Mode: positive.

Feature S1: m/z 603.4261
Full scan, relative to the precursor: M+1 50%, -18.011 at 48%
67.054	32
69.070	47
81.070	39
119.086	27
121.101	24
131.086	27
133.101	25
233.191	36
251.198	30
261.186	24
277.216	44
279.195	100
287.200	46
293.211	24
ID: Ion formula probably C36H59O7+. RT = 679 s Collision energy 32.
Structure candidates for C36H62O9 [M+H-2H2O]+, most likely first: Mogroside I E1, CC(CCC(O)C(C)(C)O)C1CCC2(C)C3CC=C4C(CCC(OC5OC(CO)C(O)C(O)C5O)C4(C)C)C3(C)C(O)CC12C, p=0.11 | other, p=0.89
Assigned peaks: 293.211 C18H29O3+ | 287.200 C19H27O2+ | 279.195 C17H27O3+ | 277.216 C18H29O2+ | 261.186 C17H25O2+ | 233.191 C16H25O+ | 133.101 C10H13+ | 131.086 C10H11+ | 121.101 C9H13+ | 119.086 C9H11+ | 81.070 C6H9+ | 69.070 C5H9+ | 67.054 C5H7+

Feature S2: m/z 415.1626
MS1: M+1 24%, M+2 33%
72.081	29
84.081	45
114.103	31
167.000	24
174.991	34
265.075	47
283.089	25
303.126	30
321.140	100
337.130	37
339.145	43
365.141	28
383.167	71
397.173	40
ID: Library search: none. No confident formula. By mass alone: 84.081 C5H10N+, 72.081 C4H10N+. RT = 685 s Collision energy 32.

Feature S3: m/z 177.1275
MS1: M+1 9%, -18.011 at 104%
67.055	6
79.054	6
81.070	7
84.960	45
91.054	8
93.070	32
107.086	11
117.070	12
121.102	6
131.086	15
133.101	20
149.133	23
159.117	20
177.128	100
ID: Ion formula C12H17O+; adduct and structure open. RT = 679 s Collision energy 32.
Assigned peaks: 177.128 precursor | 159.117 C12H15+ | 149.133 C11H17+ | 133.101 C10H13+ | 131.086 C10H11+ | 121.102 C9H13+ | 117.070 C9H9+ | 107.086 C8H11+ | 93.070 C7H9+ | 91.054 C7H7+ | 81.070 C6H9+ | 79.054 C6H7+ | 67.055 C5H7+

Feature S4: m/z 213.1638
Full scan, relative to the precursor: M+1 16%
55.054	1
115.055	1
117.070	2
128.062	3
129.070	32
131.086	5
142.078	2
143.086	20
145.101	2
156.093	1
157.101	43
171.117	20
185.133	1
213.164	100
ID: Ion formula C16H21+; adduct and structure open. A better scan would help confirm this. RT = 683 s Collision energy 32.
Assigned peaks: 213.164 precursor | 171.117 C13H15+ | 157.101 C12H13+ | 143.086 C11H11+ | 131.086 C10H11+ | 129.070 C10H9+ | 117.070 C9H9+

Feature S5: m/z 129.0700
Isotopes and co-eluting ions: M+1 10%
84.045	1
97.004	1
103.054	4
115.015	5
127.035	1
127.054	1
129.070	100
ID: Ion formula C10H9+; adduct and structure open. Possibly formed in the source. RT = 683 s Collision energy 32.

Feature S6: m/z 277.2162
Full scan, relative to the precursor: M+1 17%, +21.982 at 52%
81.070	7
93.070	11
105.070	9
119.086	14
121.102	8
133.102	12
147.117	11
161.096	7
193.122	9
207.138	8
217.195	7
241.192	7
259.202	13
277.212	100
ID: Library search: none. No confident formula. Neutral losses: C2H4O2 to 217.195. By mass alone: 147.117 C11H15+, 133.102 C10H13+, 119.086 C9H11+, 105.070 C8H9+, 93.070 C7H9+, 81.070 C6H9+. RT = 679 s Collision energy 32.

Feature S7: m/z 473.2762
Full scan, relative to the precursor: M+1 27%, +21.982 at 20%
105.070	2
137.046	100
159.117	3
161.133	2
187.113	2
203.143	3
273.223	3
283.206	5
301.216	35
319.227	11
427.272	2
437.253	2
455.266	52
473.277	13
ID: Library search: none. Candidate ion formulas, none certain: C25H37N4O5+, score 0.73. If right, neutral C25H36N4O5, [M+H]+. Under C25H37N4O5+: main product ions: 455.266 C25H35N4O4+, 319.227 C20H31O3+, 301.216 C20H29O2+, 283.206 C20H27O+, 137.046 C5H5N4O+. Neutral losses: H2O to 455.266. RT = 683 s Collision energy 32.

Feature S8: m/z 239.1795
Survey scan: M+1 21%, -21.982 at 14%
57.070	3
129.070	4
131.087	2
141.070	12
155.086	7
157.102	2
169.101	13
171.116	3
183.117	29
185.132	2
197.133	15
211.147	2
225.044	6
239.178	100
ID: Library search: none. Candidate ion formulas, none certain: C18H23+, score 0.81. Under C18H23+: main product ions: 211.147 C16H19+, 197.133 C15H17+, 185.132 C14H17+, 183.117 C14H15+, 171.116 C13H15+, 169.101 C13H13+, 157.102 C12H13+, 155.086 C12H11+, 141.070 C11H9+, 129.070 C10H9+, 57.070 C4H9+. Neutral losses: C3H6 to 197.133, C4H8 to 183.117, C5H8 to 171.116. RT = 679 s Collision energy 32.

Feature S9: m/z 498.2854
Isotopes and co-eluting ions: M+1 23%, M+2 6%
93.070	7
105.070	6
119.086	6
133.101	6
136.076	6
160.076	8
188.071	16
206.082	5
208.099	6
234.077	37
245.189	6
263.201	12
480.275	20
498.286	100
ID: Ion formula probably C29H40NO6+. RT = 684 s Collision energy 32.
Assigned peaks: 498.286 precursor | 480.275 C29H38NO5+ | 263.201 C17H27O2+ | 234.077 C12H12NO4+ | 206.082 C11H12NO3+ | 188.071 C11H10NO2+ | 160.076 C10H10NO+ | 136.076 C8H10NO+ | 133.101 C10H13+ | 119.086 C9H11+ | 105.070 C8H9+ | 93.070 C7H9+

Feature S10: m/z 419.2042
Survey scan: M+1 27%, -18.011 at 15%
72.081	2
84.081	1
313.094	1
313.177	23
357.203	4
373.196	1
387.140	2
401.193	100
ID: Ion C21H32NaO7+, likely [M+Na]+ of C21H32O7; structure open. RT = 684 s Collision energy 32.
Assigned peaks: 401.193 C21H30NaO6+ | 357.203 C20H30NaO4+ | 313.177 C18H26NaO3+

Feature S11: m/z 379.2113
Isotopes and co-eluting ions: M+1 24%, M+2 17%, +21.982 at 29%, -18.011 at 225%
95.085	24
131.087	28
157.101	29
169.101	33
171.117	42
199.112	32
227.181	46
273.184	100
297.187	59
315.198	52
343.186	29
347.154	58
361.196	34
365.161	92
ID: Ion formula C21H31O6+; adduct and structure open. RT = 686 s Collision energy 32.

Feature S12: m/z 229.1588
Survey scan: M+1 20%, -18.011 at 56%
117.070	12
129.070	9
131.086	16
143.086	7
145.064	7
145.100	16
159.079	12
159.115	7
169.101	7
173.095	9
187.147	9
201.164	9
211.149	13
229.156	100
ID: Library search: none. No confident formula. Neutral losses: H2O to 211.149, CO to 201.164. By mass alone: 169.101 C13H13+, 143.086 C11H11+, 131.086 C10H11+, 129.070 C10H9+, 117.070 C9H9+. RT = 683 s Collision energy 32.

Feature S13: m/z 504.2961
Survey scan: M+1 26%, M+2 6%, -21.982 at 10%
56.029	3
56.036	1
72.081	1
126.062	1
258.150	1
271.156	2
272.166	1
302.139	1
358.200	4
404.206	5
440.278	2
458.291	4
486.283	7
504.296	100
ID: Ion formula probably C28H42NO7+. RT = 684 s Collision energy 32.
Assigned peaks: 504.296 precursor | 458.291 C27H40NO5+ | 440.278 C24H40O7+• | 404.206 C22H30NO6+ | 358.200 C18H30O7+• | 302.139 C17H20NO4+ | 272.166 C17H22NO2+ | 271.156 C17H21NO2+• | 258.150 C16H20NO2+ | 72.081 C4H10N+

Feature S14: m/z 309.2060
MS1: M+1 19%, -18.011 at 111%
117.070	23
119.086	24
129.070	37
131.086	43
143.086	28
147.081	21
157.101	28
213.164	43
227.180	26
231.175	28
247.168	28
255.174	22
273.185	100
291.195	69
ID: [M+H-H2O]+ of C18H30O5, probably 2,3-dinor-15-F2t-IsoP, CCCCCC(O)C=CC1C(O)CC(O)C1CC=CCC(=O)O. RT = 681 s Collision energy 32.
Structure candidates for C18H30O5 [M+H-H2O]+, most likely first: 2,3-dinor-15-F2t-IsoP, CCCCCC(O)C=CC1C(O)CC(O)C1CC=CCC(=O)O, p=0.76 | other, p=0.24
Assigned peaks: 291.195 C18H27O3+ | 273.185 C18H25O2+ | 255.174 C18H23O+ | 231.175 C16H23O+ | 227.180 C17H23+ | 213.164 C16H21+ | 157.101 C12H13+ | 147.081 C10H11O+ | 143.086 C11H11+ | 131.086 C10H11+ | 129.070 C10H9+ | 119.086 C9H11+ | 117.070 C9H9+

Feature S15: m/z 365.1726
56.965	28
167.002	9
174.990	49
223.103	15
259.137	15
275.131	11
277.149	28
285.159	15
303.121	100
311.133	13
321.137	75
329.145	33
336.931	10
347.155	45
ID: Ion formula probably C21H26NaO4+. Another ion of the same compound would help confirm this. Some main peaks are unassigned, so the spectrum may be mixed. The spectrum may be mixed. RT = 684 s Collision energy 32.

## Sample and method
Sample origin: Homo sapiens
Instrument: Thermo Q Exactive HF-X Orbitrap
Clinical group: low semen quality
Material: seminal plasma
Birth outcome: Live birth
Sample metadata: chromatography: Reversed phase; Acquity UPLC HSS T3 C18 (100 x 2.1mm, 1.8um); seminal quality: LSQ
Study: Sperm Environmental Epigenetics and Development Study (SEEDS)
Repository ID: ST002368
